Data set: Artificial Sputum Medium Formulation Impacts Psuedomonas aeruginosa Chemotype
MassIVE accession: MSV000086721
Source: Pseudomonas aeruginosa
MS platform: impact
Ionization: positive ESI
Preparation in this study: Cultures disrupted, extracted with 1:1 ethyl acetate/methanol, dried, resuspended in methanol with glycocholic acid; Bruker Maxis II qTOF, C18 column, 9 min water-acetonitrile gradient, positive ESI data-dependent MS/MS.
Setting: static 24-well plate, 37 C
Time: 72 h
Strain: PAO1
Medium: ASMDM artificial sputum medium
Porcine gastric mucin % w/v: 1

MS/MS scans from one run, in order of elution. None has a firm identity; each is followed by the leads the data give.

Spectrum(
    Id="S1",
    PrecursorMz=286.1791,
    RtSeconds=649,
    peak_list={286.181: (999, "C18H24NO2+ precursor"), 175.062: (915, "C10H9NO2+•"), 186.055: (528, "C11H8NO2+"), 188.070: (229, "C11H10NO2+"), 176.069: 185, 146.059: (142, "C9H8NO+"), 174.056: 119, 147.067: (106, "C9H9NO+•"), 202.086: (91, "C12H12NO2+"), 200.074: 59}
)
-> Composition C18H24NO2+; not identified further. This scan alone may not settle the call. Estimated probability 0.94.
Chance of each structure for C18H23NO2 [M+H]+: 1-hydroxy-2-[(E)-non-2-enyl]quinolin-4-one, CCCCCCC=CCc1cc(=O)c2ccccc2n1O, p=11%; 1-hydroxy-2-(non-1-en-1-yl)quinolin-4-one, CCCCCCCC=Cc1cc(=O)c2ccccc2n1O, p=8%; something else, p=81%

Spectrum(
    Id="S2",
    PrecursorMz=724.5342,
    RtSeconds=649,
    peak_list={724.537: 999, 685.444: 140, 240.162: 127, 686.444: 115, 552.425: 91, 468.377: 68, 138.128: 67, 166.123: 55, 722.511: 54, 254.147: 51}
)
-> Small ions: 138.128 C9H16N+. Formula: undetermined. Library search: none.

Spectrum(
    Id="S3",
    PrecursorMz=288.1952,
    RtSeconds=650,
    peak_list={288.196: (999, "C18H26NO2+ precursor"), 175.062: (339, "C10H9NO2+•"), 188.072: 101, 186.055: 59, 147.066: 49, 176.068: 40, 286.178: 36, 189.078: 33, 146.060: (31, "C9H8NO+"), 202.083: 27}
)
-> Composition C18H26NO2+; not identified further. Likely class: Quinolines and derivatives. This scan alone may not settle the call. Estimated probability 0.98.

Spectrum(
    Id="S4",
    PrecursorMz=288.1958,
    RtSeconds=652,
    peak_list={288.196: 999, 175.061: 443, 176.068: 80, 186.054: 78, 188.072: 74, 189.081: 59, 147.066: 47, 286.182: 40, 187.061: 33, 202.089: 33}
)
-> Composition C18H26NO2+; not identified further. This scan alone may not settle the call.

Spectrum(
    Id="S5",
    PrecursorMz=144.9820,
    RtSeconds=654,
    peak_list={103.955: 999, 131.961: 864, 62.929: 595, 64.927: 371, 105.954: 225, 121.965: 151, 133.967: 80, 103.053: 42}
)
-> Reads as inorganic or metal-containing ion. Estimated probability 0.80.

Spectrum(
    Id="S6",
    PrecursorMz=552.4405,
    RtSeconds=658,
    peak_list={268.170: (999, "C18H22NO+"), 270.184: (719, "C18H24NO+"), 269.173: 259, 550.628: 232, 271.188: 126, 552.441: (113, "C36H58NO3+ precursor"), 183.067: 46, 288.196: 38, 313.179: 32, 184.072: 31}
)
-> Ion formula probably C36H58NO3+. Estimated probability 0.65.

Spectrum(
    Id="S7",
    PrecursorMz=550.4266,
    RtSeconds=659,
    peak_list={268.169: (999, "C18H22NO+"), 270.185: (517, "C18H24NO+"), 269.173: 193, 271.189: 82, 286.180: (74, "C18H24NO2+"), 184.075: (46, "C12H10NO+"), 183.068: 31}
)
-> Ion formula probably C36H56NO3+. Estimated probability 0.69.

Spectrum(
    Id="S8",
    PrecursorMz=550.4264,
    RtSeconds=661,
    peak_list={268.169: (999, "C18H22NO+"), 270.185: (318, "C18H24NO+"), 269.173: 248, 183.068: 67, 286.180: (47, "C18H24NO2+"), 184.075: (46, "C12H10NO+"), 271.189: 34}
)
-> Ion formula probably C36H56NO3+. Estimated probability 0.69.

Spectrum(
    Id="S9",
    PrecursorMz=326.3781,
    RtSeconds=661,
    peak_list={326.379: (999, "C22H48N+ precursor"), 186.222: (269, "C12H28N+"), 187.225: 71, 251.084: 25, 69.070: (24, "C5H9+"), 284.193: 20, 91.055: 19, 267.265: 19, 268.263: 18, 184.203: 18}
)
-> [M]+ of C22H48N; probably Didecyl-dimethylammonium, CCCCCCCCCC[N+](C)(C)CCCCCCCCCC or a near isomer. Likely class: Organonitrogen compounds. This scan alone may not settle the call. Estimated probability 0.80.
Chance of each structure for C22H48N [M]+: Didecyl-dimethylammonium, CCCCCCCCCC[N+](C)(C)CCCCCCCCCC, p=80%; something else, p=20%

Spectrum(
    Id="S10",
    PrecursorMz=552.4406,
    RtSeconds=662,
    peak_list={268.170: (999, "C18H22NO+"), 269.173: 288, 270.185: (225, "C18H24NO+"), 550.628: 194, 552.441: (35, "C36H58NO3+ precursor"), 183.068: 33, 184.076: 33}
)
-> Ion formula probably C36H58NO3+. Estimated probability 0.65.

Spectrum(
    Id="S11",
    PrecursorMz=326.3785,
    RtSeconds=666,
    peak_list={326.378: (999, "C22H48N+ precursor"), 186.222: (187, "C12H28N+"), 184.208: 25, 185.211: 18, 268.154: 17, 213.122: 16, 181.080: 16, 241.139: 16, 243.162: 15, 246.115: 14}
)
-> Tentatively Didecyl-dimethylammonium, CCCCCCCCCC[N+](C)(C)CCCCCCCCCC or a related isomer (C22H48N, [M]+). Likely class: Organonitrogen compounds. Estimated probability 0.57.
Chance of each structure for C22H48N [M]+: Didecyl-dimethylammonium, CCCCCCCCCC[N+](C)(C)CCCCCCCCCC, p=57%; something else, p=43%

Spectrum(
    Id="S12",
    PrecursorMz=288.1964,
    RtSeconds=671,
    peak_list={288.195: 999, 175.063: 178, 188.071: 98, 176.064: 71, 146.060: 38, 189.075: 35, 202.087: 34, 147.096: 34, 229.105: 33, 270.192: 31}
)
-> Composition C18H26NO2+; not identified further. This scan alone may not settle the call.

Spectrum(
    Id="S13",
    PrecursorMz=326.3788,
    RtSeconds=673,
    peak_list={326.378: (999, "C22H48N+ precursor"), 186.222: (244, "C12H28N+"), 187.229: 40, 184.207: 26, 157.085: 24, 98.982: 19, 195.068: 18, 191.102: 15, 229.147: 15, 295.111: 15}
)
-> Tentatively Didecyl-dimethylammonium, CCCCCCCCCC[N+](C)(C)CCCCCCCCCC or a related isomer (C22H48N, [M]+). Likely class: Organonitrogen compounds. This scan alone may not settle the call. Estimated probability 0.53.
Chance of each structure for C22H48N [M]+: Didecyl-dimethylammonium, CCCCCCCCCC[N+](C)(C)CCCCCCCCCC, p=53%; something else, p=47%

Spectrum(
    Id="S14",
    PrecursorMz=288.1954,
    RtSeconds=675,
    peak_list={288.196: (999, "C18H26NO2+ precursor"), 175.063: (288, "C10H9NO2+•"), 186.055: 72, 176.066: 57, 146.059: (39, "C9H8NO+"), 188.069: 36, 160.072: 26, 100.077: 23, 197.116: 18, 249.200: 18}
)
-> Composition C18H26NO2+; not identified further. This scan alone may not settle the call. Estimated probability 0.94.

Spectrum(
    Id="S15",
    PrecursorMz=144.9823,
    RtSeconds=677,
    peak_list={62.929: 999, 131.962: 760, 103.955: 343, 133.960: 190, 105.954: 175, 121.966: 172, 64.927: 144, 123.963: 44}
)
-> Reads as inorganic or metal-containing ion. Estimated probability 0.80.

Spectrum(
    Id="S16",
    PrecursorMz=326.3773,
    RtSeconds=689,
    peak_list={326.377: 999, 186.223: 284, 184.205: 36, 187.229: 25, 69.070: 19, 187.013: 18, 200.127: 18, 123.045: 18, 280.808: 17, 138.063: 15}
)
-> Composition C22H48N+; not identified further. This scan alone may not settle the call.

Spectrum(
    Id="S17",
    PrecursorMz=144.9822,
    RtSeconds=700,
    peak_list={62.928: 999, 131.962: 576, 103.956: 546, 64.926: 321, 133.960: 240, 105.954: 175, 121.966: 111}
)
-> Reads as inorganic or metal-containing ion. Estimated probability 0.80.

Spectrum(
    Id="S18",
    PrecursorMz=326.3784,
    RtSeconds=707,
    peak_list={326.378: (999, "C22H48N+ precursor"), 186.221: (305, "C12H28N+"), 187.225: 107, 184.204: 53, 125.091: 19, 98.986: 17, 101.058: 16, 99.044: 14}
)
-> Tentatively Didecyl-dimethylammonium, CCCCCCCCCC[N+](C)(C)CCCCCCCCCC or a related isomer (C22H48N, [M]+). Likely class: Organonitrogen compounds. This scan alone may not settle the call. Estimated probability 0.58.
Chance of each structure for C22H48N [M]+: Didecyl-dimethylammonium, CCCCCCCCCC[N+](C)(C)CCCCCCCCCC, p=58%; something else, p=42%

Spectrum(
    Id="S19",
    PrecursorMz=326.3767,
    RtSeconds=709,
    peak_list={326.377: (999, "C22H48N+ precursor"), 186.221: (199, "C12H28N+"), 184.207: 29, 283.081: 20, 183.061: 18, 202.925: 15, 171.057: 15, 126.093: 15, 143.083: 14, 283.153: 14}
)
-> Tentatively Didecyl-dimethylammonium, CCCCCCCCCC[N+](C)(C)CCCCCCCCCC or a related isomer (C22H48N, [M]+). Likely class: Organonitrogen compounds. Estimated probability 0.62.
Chance of each structure for C22H48N [M]+: Didecyl-dimethylammonium, CCCCCCCCCC[N+](C)(C)CCCCCCCCCC, p=62%; something else, p=38%

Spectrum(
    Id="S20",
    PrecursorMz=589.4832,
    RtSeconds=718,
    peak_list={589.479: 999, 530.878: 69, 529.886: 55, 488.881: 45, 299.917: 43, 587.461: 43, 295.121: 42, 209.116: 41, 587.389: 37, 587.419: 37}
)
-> Ion formula probably C37H65O5+. This scan alone may not settle the call.

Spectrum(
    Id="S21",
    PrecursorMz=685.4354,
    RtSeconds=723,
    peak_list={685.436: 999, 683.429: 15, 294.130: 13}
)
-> Composition C42H63NaO4P+; not identified further. This ion alone may not settle the call.

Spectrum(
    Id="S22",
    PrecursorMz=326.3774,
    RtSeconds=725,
    peak_list={326.378: (999, "C22H48N+ precursor"), 186.222: (151, "C12H28N+"), 184.207: 36, 187.224: 35, 98.982: 31, 245.959: 30, 104.991: 28, 85.100: (27, "C6H13+")}
)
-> Tentatively Didecyl-dimethylammonium, CCCCCCCCCC[N+](C)(C)CCCCCCCCCC or a related isomer (C22H48N, [M]+). Likely class: Organonitrogen compounds. Estimated probability 0.55.
Chance of each structure for C22H48N [M]+: Didecyl-dimethylammonium, CCCCCCCCCC[N+](C)(C)CCCCCCCCCC, p=55%; something else, p=45%

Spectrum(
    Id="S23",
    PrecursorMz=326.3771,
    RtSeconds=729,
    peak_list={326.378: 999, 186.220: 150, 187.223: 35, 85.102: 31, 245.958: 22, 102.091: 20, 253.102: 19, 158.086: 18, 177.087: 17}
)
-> Composition C22H48N+; not identified further. This scan alone may not settle the call.

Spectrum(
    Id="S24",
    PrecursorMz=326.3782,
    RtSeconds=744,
    peak_list={326.378: (999, "C22H48N+ precursor"), 186.222: (250, "C12H28N+"), 187.224: 28, 98.991: 20, 123.039: 20, 184.206: (16, "C12H26N+"), 189.090: 14, 165.051: 14, 268.262: 12, 157.080: 11}
)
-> Tentatively Didecyl-dimethylammonium, CCCCCCCCCC[N+](C)(C)CCCCCCCCCC or a related isomer (C22H48N, [M]+). Likely class: Organonitrogen compounds. This scan alone may not settle the call. Estimated probability 0.57.
Chance of each structure for C22H48N [M]+: Didecyl-dimethylammonium, CCCCCCCCCC[N+](C)(C)CCCCCCCCCC, p=57%; decyl-dimethyl-(8-methylnonyl)azanium, CCCCCCCCCC[N+](C)(C)CCCCCCCC(C)C, p=4%; something else, p=39%

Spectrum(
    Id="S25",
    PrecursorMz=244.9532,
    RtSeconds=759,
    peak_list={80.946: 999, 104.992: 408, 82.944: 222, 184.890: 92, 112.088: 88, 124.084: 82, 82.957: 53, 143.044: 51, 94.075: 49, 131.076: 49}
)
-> Reads as inorganic or metal-containing ion. Estimated probability 0.80.

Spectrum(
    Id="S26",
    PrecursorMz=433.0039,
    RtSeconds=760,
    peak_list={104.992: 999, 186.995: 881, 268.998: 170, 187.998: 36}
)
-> Probably not a sample metabolite as such: salt cluster ion, C10H15O10Na6+. Estimated probability 0.68.

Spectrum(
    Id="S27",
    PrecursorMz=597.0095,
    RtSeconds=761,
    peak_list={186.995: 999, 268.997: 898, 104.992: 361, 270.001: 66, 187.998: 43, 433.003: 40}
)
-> Probably not a sample metabolite as such: salt cluster ion, C14H21O14Na8+. Estimated probability 0.85.

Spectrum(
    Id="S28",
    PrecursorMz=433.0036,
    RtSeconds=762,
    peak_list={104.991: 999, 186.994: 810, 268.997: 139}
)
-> Probably not a sample metabolite as such: salt cluster ion, C10H15O10Na6+. Estimated probability 0.87.

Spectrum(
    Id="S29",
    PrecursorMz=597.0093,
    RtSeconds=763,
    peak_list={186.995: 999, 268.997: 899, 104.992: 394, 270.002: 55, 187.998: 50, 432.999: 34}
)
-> Probably not a sample metabolite as such: salt cluster ion, C14H21O14Na8+. Estimated probability 0.85.

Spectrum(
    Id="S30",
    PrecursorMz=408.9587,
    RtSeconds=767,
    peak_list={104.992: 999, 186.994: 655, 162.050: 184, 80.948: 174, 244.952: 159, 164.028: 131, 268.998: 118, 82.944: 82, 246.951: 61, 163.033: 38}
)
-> Probably not a sample metabolite as such: salt cluster ion, C8H12O8ClNa6+. Estimated probability 0.94.

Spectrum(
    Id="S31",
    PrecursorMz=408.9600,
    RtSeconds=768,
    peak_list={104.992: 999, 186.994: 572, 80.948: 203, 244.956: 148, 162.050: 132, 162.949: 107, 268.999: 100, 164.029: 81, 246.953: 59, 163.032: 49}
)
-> Probably not a sample metabolite as such: salt cluster ion, C8H12O8ClNa6+. Estimated probability 0.94.

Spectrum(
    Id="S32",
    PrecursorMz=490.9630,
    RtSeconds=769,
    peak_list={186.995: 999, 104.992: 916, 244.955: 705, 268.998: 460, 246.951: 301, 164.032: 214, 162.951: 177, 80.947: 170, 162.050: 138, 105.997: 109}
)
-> Probably not a sample metabolite as such: salt cluster ion, C10H15O10ClNa7+. Estimated probability 0.60.

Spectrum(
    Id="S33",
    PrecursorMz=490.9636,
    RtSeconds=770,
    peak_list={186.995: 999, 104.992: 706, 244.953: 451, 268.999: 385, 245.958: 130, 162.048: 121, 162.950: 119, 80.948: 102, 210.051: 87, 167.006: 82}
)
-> Probably not a sample metabolite as such: salt cluster ion, C10H15O10ClNa7+. Estimated probability 0.83.

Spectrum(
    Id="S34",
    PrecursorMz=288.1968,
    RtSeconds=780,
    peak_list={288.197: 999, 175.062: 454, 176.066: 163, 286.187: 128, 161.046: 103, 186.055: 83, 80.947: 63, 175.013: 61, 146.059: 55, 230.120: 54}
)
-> Composition C18H26NO2+; not identified further. This scan alone may not settle the call.
